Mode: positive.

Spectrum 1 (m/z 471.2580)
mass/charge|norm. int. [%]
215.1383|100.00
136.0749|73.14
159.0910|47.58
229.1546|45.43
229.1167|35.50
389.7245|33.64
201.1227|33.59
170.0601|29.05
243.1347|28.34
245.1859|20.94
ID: Fragments with one fitting formula: 159.0910 C10H11N2+. Possible markers: 159.0910 (tryptophan immonium). Observed at 3.6 min.

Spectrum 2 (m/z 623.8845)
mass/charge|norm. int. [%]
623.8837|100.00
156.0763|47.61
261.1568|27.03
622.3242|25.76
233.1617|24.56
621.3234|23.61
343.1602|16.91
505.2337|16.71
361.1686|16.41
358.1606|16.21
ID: Fragments with one fitting formula: 156.0763 C6H10N3O2+. Observed at 3.5 min.

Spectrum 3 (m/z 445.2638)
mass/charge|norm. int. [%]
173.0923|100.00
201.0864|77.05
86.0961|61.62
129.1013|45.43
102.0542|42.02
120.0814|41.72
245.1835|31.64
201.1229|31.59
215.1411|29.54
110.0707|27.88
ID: Likely formula C20H36N4O7 ([M+H]+, ion C20H37N4O7+). Observed at 3.5 min.
Assigned peaks: 86.0961 C5H12N+; 102.0542 C4H8NO2+; 110.0707 C5H8N3+; 120.0814 C8H10N+; 129.1013 C6H13N2O+; 173.0923 C7H13N2O3+; 201.0864 C8H13N2O4+; 201.1229 C9H17N2O3+; 215.1411 C13H17N3+•

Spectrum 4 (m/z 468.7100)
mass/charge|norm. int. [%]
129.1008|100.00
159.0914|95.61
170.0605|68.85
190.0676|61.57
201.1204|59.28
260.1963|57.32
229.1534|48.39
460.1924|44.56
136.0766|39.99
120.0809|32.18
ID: Fragments with one fitting formula: 159.0914 C10H11N2+, 120.0809 C8H10N+. Possible markers: 159.0914 (tryptophan immonium), 120.0809 (phenylalanine immonium). Observed at 3.6 min.

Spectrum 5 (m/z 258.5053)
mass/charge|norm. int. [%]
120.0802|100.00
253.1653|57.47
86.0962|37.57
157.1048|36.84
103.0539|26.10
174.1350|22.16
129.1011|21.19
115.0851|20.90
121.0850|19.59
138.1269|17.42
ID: Unknown. Observed at 3.5 min.

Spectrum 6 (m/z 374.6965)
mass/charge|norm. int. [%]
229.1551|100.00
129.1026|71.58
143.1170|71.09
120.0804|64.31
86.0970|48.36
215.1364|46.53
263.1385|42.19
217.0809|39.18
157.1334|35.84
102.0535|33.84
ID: Fragments with one fitting formula: 157.1334 C8H17N2O+, 129.1026 C6H13N2O+, 120.0804 C8H10N+. Possible markers: 120.0804 (phenylalanine immonium). Observed at 3.6 min.

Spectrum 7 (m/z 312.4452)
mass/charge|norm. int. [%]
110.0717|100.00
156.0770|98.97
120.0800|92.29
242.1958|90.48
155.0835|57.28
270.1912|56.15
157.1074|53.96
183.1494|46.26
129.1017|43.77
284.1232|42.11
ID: No annotation. Observed at 3.5 min.

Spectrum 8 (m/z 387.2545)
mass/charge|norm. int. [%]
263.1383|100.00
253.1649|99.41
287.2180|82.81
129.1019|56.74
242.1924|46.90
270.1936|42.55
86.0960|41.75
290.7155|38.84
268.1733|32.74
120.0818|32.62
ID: Fragments with one fitting formula: 129.1019 C6H13N2O+, 86.0960 C5H12N+. Possible markers: 86.0960 (leucine or isoleucine immonium). Observed at 3.5 min.

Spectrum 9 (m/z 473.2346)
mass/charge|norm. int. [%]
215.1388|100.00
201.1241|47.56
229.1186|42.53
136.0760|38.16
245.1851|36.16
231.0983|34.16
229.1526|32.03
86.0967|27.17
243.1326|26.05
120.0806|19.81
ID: Fragments with one fitting formula: 136.0760 C8H10NO+, 120.0806 C8H10N+, 86.0967 C5H12N+. Possible markers: 136.0760 (tyrosine immonium), 120.0806 (phenylalanine immonium), 86.0967 (leucine or isoleucine immonium). Observed at 3.6 min.

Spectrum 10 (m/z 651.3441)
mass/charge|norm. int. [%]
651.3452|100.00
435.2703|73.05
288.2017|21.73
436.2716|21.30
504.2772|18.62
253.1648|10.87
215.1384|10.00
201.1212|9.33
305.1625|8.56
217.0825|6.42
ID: Likely formula C29H46N8O9 ([M+H]+, ion C29H47N8O9+). Observed at 3.5 min.
Assigned peaks: 215.1384 C10H19N2O3+; 217.0825 C9H9N6O+; 288.2017 C12H26N5O3+; 504.2772 C20H38N7O8+; 651.3452 precursor

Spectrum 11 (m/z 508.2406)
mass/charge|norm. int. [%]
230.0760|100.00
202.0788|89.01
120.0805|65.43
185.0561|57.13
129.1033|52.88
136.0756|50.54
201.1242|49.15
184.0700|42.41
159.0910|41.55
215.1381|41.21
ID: Fragments with one fitting formula: 159.0910 C10H11N2+, 136.0756 C8H10NO+, 120.0805 C8H10N+. Possible markers: 159.0910 (tryptophan immonium), 136.0756 (tyrosine immonium), 120.0805 (phenylalanine immonium). Observed at 3.6 min.

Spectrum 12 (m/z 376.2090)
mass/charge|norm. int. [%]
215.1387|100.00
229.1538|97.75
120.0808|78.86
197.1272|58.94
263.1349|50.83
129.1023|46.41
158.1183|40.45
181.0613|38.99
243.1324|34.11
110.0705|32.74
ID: Fragments with one fitting formula: 129.1023 C6H13N2O+, 120.0808 C8H10N+, 110.0705 C5H8N3+. Possible markers: 120.0808 (phenylalanine immonium), 110.0705 (histidine immonium). Observed at 3.5 min.

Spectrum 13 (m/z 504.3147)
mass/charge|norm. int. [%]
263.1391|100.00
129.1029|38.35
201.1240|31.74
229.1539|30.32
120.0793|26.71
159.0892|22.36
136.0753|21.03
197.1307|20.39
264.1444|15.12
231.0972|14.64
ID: Fragments with one fitting formula: 136.0753 C8H10NO+. Possible markers: 136.0753 (tyrosine immonium). Observed at 3.5 min.

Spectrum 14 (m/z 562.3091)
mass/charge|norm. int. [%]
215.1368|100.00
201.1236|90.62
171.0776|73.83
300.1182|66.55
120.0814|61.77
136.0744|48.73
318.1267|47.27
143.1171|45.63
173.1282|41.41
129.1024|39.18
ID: Ion formula probably C24H44N5O10+. Observed at 3.5 min.
Assigned peaks: 120.0814 C8H10N+; 129.1024 C6H13N2O+; 136.0744 C6H8N4+•; 143.1171 C7H15N2O+; 173.1282 C8H17N2O2+; 201.1236 C9H17N2O3+; 300.1182 C12H18N3O6+

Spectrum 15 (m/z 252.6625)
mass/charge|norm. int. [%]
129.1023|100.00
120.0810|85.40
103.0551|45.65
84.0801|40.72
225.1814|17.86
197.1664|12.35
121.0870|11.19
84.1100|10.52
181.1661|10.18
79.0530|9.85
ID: No annotation. Observed at 3.6 min.

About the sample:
Sample origin: Homo sapiens
Mass spectrometer: maXis
Study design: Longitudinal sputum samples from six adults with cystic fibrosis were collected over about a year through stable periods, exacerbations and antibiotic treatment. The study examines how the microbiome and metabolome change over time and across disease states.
Run details: clinical group: cystic fibrosis; extract: ethyl acetate and methanol; material: sputum; method: Bruker maXis Impact II, C18 reversed-phase LC-MS/MS
Title: Longitudinal CF Sputum Samples
Repository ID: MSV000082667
